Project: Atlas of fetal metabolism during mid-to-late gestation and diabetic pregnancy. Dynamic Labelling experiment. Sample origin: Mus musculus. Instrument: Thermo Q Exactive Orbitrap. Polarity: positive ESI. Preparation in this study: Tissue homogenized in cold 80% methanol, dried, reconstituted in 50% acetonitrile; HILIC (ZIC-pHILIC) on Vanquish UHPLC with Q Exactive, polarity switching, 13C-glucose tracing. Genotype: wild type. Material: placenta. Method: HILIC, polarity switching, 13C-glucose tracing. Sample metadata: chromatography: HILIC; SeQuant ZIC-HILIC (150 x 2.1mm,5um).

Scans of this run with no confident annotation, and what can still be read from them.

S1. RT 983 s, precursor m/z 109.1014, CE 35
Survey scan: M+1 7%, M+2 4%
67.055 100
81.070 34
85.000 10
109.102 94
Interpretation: Precursor loses C2H4 to 81.070, C3H6 to 67.055. Ion formula probably C8H13+. (p = 0.81)

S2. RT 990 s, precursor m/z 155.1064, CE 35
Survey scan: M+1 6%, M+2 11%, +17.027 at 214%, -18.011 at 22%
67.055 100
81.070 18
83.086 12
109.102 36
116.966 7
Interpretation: Precursor loses CH2O2 to 109.102. Ion C9H15O2+, likely [M+H]+ of C9H14O2; structure open. (p = 0.90)

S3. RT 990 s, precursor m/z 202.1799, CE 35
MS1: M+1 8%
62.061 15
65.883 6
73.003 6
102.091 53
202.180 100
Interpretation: [M+H]+ of C11H23NO2, probably 4-Hydroxy-1-(2-hydroxyethyl)-2,2,6,6-tetramethylpiperidine, CC1(C)CC(O)CC(C)(C)N1CCO. (p = 0.77).
Candidates for C11H23NO2 [M+H]+, with the chance of each: 0.77 4-Hydroxy-1-(2-hydroxyethyl)-2,2,6,6-tetramethylpiperidine, CC1(C)CC(O)CC(C)(C)N1CCO; 0.23 not listed
